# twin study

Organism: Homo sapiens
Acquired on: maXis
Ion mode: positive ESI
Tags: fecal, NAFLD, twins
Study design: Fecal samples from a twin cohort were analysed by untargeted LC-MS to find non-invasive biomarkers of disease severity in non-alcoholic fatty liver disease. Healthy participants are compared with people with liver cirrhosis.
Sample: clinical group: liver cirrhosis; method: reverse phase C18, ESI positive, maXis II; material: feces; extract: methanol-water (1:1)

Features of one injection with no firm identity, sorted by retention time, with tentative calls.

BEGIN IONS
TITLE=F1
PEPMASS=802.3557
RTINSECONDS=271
361.0811 999 C20H13N2O5+
770.3312 474 C42H48N3O11+ loss of CH4O
362.0875 384 C17H16NO8+
802.3535 360 C43H52N3O12+ precursor
771.3353 206
333.0869 135 C19H13N2O4+
363.0922 129
800.3770 65
772.3398 59
296.0789 50
279.0755 46 C16H11N2O3+
305.0960 44
334.0869 44
306.1018 34
235.0889 33
335.1021 33
207.0912 32
379.0929 29
407.1272 25
291.0834 24
752.3320 24
219.0953 24
END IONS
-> Ion formula probably C43H52N3O12+.

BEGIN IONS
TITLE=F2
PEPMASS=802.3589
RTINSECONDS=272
361.0817 999 C20H13N2O5+
362.0885 478
770.3284 460 C42H48N3O11+ loss of CH4O
802.3564 395 C43H52N3O12+ precursor
333.0858 282 C19H13N2O4+
771.3315 271 C42H49N3O11+•
264.0880 89
363.0936 85
772.3375 80
305.0844 79
319.0719 74 C18H11N2O4+
207.0890 69
800.3715 65
753.3178 60
266.0940 54
641.8613 49
752.3305 49
195.1218 45 C8H19O5+
334.0799 44
448.1113 44
121.0699 42
235.0698 42 C11H11N2O4+
END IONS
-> Ion formula probably C43H52N3O12+.

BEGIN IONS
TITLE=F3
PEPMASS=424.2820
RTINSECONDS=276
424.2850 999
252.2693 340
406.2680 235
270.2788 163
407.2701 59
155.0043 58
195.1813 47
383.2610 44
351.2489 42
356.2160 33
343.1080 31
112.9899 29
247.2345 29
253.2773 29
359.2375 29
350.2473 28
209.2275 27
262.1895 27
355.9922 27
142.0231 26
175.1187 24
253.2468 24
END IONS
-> Candidate ion formulas, none certain: C22H38N3O5+ (score 0.16, explains 43%).

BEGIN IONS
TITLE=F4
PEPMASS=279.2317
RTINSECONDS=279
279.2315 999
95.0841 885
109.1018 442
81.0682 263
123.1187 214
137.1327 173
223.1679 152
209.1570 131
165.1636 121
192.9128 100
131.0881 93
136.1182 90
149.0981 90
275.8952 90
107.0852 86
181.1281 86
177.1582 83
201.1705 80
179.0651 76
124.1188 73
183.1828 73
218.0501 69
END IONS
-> Ion C18H31O2+, likely [M+H]+ of C18H30O2; structure open.

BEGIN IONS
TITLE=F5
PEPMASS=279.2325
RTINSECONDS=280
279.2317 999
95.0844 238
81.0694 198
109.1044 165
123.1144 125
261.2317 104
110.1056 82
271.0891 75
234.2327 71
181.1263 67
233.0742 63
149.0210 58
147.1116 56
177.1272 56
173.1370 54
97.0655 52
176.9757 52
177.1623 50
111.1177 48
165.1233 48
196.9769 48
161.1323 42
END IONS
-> Composition C18H31O2+; not identified further.

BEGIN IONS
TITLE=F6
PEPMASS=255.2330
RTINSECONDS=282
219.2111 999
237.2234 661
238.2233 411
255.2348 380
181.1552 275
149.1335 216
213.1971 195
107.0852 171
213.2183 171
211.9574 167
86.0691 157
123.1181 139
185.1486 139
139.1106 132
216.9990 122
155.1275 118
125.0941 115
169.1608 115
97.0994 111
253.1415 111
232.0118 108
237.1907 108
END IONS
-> Ion formula probably C16H31O2+. Some main peaks are unassigned, so the spectrum may be mixed.

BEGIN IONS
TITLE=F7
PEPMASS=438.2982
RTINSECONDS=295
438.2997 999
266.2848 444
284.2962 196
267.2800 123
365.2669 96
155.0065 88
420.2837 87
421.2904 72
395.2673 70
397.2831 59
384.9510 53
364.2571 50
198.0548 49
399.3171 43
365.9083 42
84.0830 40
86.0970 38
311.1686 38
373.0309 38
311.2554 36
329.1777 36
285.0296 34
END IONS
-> A weak lead: LPE O-16:1, C21H44NO6P, [M+H]+.

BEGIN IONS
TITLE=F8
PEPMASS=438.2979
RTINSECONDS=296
438.2979 999 C21H45NO6P+ precursor
266.2843 546 C18H36N+ loss of C3H9O6P
420.2909 233
284.2952 210 C18H38NO+ loss of C3H7O5P
267.2885 104
155.0082 79
364.2655 69
285.3000 49
421.2906 42
173.0195 28
198.0484 26
297.2744 19
359.2429 17
422.2921 17
95.0862 16
240.2592 14
333.0900 13
296.1213 13
344.3130 13
381.0470 13
381.1259 13
346.2562 12
END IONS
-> A weak lead: LPE O-16:1, C21H44NO6P, [M+H]+. A better scan would help confirm this.

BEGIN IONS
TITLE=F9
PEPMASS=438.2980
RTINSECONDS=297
438.2987 999 C21H45NO6P+ precursor
266.2827 365 C18H36N+ loss of C3H9O6P
284.2955 273 C18H38NO+ loss of C3H7O5P
420.2874 197 C21H43NO5P+ loss of H2O
155.0109 81 C3H8O5P+
364.2598 70 C18H39NO4P+ loss of C3H6O2
267.2903 41
198.0517 39 C5H13NO5P+
421.2841 36
95.0845 35 C7H11+
84.0791 26
355.2103 25
395.2664 23
136.0013 20
222.2247 20
91.0536 17 C7H7+
422.3234 17
285.2945 16
396.2441 16
397.1769 16
124.0107 13
200.0795 13
END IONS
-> A weak lead: LPE O-16:1, C21H44NO6P, [M+H]+.

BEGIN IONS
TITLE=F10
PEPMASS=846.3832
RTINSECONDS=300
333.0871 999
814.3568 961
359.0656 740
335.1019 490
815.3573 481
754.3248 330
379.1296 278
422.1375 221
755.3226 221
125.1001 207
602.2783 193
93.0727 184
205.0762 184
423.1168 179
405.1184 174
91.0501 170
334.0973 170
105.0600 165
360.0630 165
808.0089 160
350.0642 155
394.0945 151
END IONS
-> Precursor loses CH4O to 814.3568.

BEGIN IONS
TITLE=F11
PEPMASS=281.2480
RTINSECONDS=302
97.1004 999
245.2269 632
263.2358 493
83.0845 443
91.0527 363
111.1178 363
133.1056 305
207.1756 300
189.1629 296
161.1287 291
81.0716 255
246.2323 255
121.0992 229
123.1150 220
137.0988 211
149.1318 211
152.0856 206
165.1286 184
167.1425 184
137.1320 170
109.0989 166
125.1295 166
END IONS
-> Composition C18H33O2+; not identified further. A better scan would help confirm this.

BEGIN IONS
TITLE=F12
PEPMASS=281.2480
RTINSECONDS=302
263.2352 999 C18H31O+ loss of H2O
245.2284 920
83.0850 482 C6H11+ loss of C12H22O2
97.0984 466
111.1166 381 C8H15+ loss of C10H18O2
264.2416 334
175.1481 295
161.1326 294
221.2252 260 C16H29+ loss of C2H4O2
281.2516 255
163.1475 243 C12H19+ loss of C6H14O2
165.1280 243 C11H17O+ loss of C7H16O
189.1637 239
81.0697 223 C6H9+
147.1160 223 C11H15+ loss of C7H18O2
193.1588 213 C13H21O+ loss of C5H12O
179.1462 183
95.0850 179 C7H11+ loss of C11H22O2
167.1447 177
137.0956 176 C9H13O+ loss of C9H20O
125.1331 165 C9H17+ loss of C9H16O2
123.1161 158 C9H15+ loss of C9H18O2
END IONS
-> Ion C18H33O2+, likely [M+H]+ of C18H32O2; structure open. Likely class: Fatty Acyls.

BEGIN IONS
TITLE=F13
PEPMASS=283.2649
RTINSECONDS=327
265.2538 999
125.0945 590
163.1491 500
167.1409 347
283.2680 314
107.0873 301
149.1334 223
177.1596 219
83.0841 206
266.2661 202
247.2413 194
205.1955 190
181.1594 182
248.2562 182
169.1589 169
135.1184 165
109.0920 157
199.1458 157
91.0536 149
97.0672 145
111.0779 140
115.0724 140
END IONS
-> Composition C18H35O2+; not identified further. A better scan would help confirm this. Some main peaks are unassigned, so the spectrum may be mixed.

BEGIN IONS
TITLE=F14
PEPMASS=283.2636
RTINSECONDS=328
247.2420 999 C18H31+ loss of 2 H2O
265.2526 874 C18H33O+ loss of H2O
167.1416 272
177.1644 268
248.2452 261
181.1566 241
163.1489 213
85.1006 199 C6H13+ loss of C12H22O2
195.1753 193
135.1178 184
149.1319 183 C11H17+ loss of C7H18O2
283.2671 163
199.1664 160
266.2543 158
139.1106 151 C9H15O+ loss of C9H20O
95.0856 149 C7H11+ loss of C11H24O2
153.1242 146
191.1776 139
81.0692 128 C6H9+
97.0999 123
209.1895 122 C14H25O+ loss of C4H10O
121.1016 115 C9H13+ loss of C9H22O2
END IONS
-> Composition C18H35O2+; not identified further. A better scan would help confirm this.

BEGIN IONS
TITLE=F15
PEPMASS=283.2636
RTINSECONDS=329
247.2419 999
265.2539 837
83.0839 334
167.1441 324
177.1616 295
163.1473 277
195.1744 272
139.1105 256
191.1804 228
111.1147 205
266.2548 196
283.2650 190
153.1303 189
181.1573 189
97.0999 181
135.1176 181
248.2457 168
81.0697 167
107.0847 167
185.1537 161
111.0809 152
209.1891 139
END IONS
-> Composition C18H35O2+; not identified further. A better scan would help confirm this.
